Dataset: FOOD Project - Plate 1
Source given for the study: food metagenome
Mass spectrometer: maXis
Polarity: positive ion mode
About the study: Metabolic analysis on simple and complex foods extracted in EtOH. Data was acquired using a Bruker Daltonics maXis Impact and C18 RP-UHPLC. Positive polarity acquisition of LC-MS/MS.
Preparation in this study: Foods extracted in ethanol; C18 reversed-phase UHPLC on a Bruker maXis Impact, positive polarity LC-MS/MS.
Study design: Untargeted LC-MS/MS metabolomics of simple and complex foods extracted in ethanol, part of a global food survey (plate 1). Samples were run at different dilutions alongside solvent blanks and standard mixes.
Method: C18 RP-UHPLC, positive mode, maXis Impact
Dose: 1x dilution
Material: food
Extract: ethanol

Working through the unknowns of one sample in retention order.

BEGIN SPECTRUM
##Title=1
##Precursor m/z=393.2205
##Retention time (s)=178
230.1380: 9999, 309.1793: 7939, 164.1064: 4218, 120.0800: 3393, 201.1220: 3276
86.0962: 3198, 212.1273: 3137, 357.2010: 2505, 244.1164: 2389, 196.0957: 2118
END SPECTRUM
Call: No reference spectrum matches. No formula scored well. Low-mass fragments fit 86.0962 C5H12N+. Possible markers: 86.0962 (leucine or isoleucine immonium).

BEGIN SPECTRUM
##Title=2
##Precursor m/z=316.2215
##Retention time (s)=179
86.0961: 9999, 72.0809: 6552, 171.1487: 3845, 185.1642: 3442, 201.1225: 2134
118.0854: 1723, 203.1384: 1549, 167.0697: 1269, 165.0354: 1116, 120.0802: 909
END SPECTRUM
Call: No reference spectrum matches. No formula scored well. Low-mass fragments fit 86.0961 C5H12N+, 72.0809 C4H10N+. Possible markers: 86.0961 (leucine or isoleucine immonium).

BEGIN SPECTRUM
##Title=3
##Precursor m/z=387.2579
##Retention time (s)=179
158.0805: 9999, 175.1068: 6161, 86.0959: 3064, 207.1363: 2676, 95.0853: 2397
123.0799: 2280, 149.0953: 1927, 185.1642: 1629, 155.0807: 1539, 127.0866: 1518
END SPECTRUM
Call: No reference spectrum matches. No formula scored well. Low-mass fragments fit 95.0853 C7H11+, 86.0959 C5H12N+. Possible markers: 86.0959 (leucine or isoleucine immonium).

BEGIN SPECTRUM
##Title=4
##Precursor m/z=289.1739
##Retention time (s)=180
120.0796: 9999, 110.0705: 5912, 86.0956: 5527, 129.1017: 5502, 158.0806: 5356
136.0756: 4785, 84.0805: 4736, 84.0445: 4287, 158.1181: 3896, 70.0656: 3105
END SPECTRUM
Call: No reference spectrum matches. No formula scored well. Low-mass fragments fit 84.0805 C5H10N+, 84.0445 C4H6NO+, 70.0656 C4H8N+. Possible markers: 84.0805 (lysine or pipecolate immonium), 84.0445 (glutamate or glutamine fragment), 70.0656 (proline immonium).

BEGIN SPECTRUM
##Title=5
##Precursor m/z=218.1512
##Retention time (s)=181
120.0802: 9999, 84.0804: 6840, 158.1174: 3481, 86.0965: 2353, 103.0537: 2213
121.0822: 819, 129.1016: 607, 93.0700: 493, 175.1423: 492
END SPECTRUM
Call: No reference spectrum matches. No formula scored well. Low-mass fragments fit 86.0965 C5H12N+, 84.0804 C5H10N+. Possible markers: 86.0965 (leucine or isoleucine immonium), 84.0804 (lysine or pipecolate immonium).

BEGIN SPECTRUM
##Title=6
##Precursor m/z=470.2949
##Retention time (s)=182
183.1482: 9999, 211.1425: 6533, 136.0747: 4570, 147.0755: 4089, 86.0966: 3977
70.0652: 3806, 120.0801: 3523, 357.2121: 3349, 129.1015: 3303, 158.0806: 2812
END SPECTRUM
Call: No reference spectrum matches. No formula scored well. Low-mass fragments fit 86.0966 C5H12N+, 70.0652 C4H8N+. Possible markers: 86.0966 (leucine or isoleucine immonium), 70.0652 (proline immonium).

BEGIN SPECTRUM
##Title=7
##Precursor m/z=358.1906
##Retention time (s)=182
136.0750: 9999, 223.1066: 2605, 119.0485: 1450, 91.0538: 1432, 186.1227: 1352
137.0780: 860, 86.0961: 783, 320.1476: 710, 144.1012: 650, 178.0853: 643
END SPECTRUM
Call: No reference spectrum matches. No formula scored well. Low-mass fragments fit 91.0538 C7H7+, 86.0961 C5H12N+.

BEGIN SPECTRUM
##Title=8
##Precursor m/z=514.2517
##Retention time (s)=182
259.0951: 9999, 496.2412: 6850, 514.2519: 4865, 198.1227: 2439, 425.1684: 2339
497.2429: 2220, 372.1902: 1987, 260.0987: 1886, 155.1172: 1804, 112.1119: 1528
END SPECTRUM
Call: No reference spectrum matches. Formula candidates: C25H37N3NaO7+ (85% of fragment height). Precursor loses H2O to 496.2412. Low-mass fragments fit 112.1119 C7H14N+.

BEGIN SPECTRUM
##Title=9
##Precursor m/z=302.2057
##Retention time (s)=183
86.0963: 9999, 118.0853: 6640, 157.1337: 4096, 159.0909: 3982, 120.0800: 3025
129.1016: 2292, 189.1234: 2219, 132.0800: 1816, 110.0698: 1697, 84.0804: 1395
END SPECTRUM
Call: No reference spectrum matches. No formula scored well. Low-mass fragments fit 86.0963 C5H12N+, 84.0804 C5H10N+. Possible markers: 86.0963 (leucine or isoleucine immonium).

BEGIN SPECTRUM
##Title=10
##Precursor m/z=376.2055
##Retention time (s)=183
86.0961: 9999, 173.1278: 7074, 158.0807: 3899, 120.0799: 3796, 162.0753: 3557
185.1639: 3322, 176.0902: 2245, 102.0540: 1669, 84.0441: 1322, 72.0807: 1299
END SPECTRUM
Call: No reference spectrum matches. No formula scored well. Low-mass fragments fit 86.0961 C5H12N+, 84.0441 C4H6NO+, 72.0807 C4H10N+. Possible markers: 86.0961 (leucine or isoleucine immonium).

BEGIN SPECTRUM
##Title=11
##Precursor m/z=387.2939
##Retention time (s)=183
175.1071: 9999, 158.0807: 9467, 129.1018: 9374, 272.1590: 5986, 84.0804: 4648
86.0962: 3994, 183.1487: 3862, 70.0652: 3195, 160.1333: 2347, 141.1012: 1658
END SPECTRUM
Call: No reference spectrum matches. No formula scored well. Low-mass fragments fit 86.0962 C5H12N+, 84.0804 C5H10N+, 70.0652 C4H8N+. Possible markers: 86.0962 (leucine or isoleucine immonium), 84.0804 (lysine or pipecolate immonium), 70.0652 (proline immonium).

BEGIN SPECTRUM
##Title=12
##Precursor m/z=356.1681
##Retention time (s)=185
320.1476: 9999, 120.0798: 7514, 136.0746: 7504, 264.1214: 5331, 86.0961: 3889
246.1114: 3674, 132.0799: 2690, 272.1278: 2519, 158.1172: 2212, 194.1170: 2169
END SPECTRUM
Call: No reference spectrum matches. No formula scored well. Precursor loses 2 H2O to 320.1476. Low-mass fragments fit 86.0961 C5H12N+. Possible markers: 86.0961 (leucine or isoleucine immonium).

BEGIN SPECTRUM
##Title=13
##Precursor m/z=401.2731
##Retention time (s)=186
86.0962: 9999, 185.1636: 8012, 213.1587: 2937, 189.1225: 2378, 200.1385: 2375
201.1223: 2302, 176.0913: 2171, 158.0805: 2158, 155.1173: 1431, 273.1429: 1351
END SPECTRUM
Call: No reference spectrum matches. No formula scored well. Low-mass fragments fit 86.0962 C5H12N+. Possible markers: 86.0962 (leucine or isoleucine immonium).

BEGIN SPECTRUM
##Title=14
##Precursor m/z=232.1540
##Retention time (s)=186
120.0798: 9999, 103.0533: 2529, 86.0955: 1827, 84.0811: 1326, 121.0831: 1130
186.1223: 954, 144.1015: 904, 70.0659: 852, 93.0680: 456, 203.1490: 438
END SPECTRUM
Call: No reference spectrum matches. No formula scored well. Precursor loses C6H10O4 to 86.0955. Low-mass fragments fit 84.0811 C5H10N+, 70.0659 C4H8N+.

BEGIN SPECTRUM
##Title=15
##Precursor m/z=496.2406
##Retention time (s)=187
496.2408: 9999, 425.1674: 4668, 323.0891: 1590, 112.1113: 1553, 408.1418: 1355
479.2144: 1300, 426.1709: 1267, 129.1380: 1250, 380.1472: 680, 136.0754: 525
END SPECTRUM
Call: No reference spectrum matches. No formula scored well. Precursor loses NH3 to 479.2144.
